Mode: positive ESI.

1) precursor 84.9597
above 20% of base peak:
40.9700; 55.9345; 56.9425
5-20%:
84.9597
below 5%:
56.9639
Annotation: Likely inorganic or metal-containing ion. Estimated probability 0.80.

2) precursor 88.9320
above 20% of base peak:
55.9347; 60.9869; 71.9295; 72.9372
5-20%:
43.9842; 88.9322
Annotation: Likely inorganic or metal-containing ion. Estimated probability 0.80.

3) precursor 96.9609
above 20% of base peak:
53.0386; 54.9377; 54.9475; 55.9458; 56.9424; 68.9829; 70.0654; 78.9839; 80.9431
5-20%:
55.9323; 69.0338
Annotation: Likely inorganic or metal-containing ion. Estimated probability 0.80.

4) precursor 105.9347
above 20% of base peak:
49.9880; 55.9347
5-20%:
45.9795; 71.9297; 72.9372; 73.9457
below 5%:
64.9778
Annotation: Likely inorganic or metal-containing ion. Estimated probability 0.80.

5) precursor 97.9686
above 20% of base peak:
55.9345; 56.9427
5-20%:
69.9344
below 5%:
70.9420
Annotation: Likely inorganic or metal-containing ion. Estimated probability 0.80.

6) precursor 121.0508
above 20% of base peak:
60.9871; 67.0292 [C3H3N2+ loss of C2H2N2]; 94.0399 [C4H4N3+ loss of HCN]; 121.0507 [C5H5N4+ precursor]
5-20%:
79.9417
Annotation: [M+H]+ of C5H4N4, probably Purine, c1ncc2nc[nH]c2n1. Likely class: Diazines. Estimated probability 0.80.
Chance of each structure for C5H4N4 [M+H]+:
- Purine, c1ncc2nc[nH]c2n1 (0.80)
- 4-aminopyrimidine-5-carbonitrile, N#Cc1cncnc1N (0.04)
- 1H-pyrrolo[2,3-d]imidazol-5-imine, N=C1C=c2[nH]cnc2=N1 (0.03)
- not listed (0.13)

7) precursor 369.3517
above 20% of base peak:
57.0697 [C4H9+]; 81.0702 [C6H9+]; 83.0857 [C6H11+]; 95.0856 [C7H11+]; 109.1009 [C8H13+]; 135.1168 [C10H15+]; 147.1167 [C11H15+]; 161.1313 [C12H17+]; 175.1487 [C13H19+ loss of C14H26]; 201.1649; 243.2133; 369.3518 [C27H45+ precursor]
5-20%:
107.0864 [C8H11+]; 233.2256 [C17H29+ loss of C10H16]
Annotation: Tentatively 5-beta-cholestan-3-beta,6-beta-diol, CC(C)CCCC(C)C1CCC2C3CC(O)C4CC(O)CCC4(C)C3CCC12C or a related isomer (C27H48O2, [M+H-2H2O]+). Likely class: Steroids and steroid derivatives. Estimated probability 0.65.
Chance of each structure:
- Cholesterol, CC(C)CCCC(C)C1CCC2C3CC=C4CC(O)CCC4(C)C3CCC12C as [M+H-H2O]+ (0.30)
- 5-beta-cholestan-3-beta,6-beta-diol, CC(C)CCCC(C)C1CCC2C3CC(O)C4CC(O)CCC4(C)C3CCC12C as [M+H-2H2O]+ (0.05)
- not listed (0.65)

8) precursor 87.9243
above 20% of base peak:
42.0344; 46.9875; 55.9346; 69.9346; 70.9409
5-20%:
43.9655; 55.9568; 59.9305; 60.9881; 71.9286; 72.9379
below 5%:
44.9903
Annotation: Likely inorganic or metal-containing ion. Estimated probability 0.80.

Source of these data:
Organism: Homo sapiens
MS platform: 6545 Q-TOF LC/MS
Dose: 30 uL injection
Study: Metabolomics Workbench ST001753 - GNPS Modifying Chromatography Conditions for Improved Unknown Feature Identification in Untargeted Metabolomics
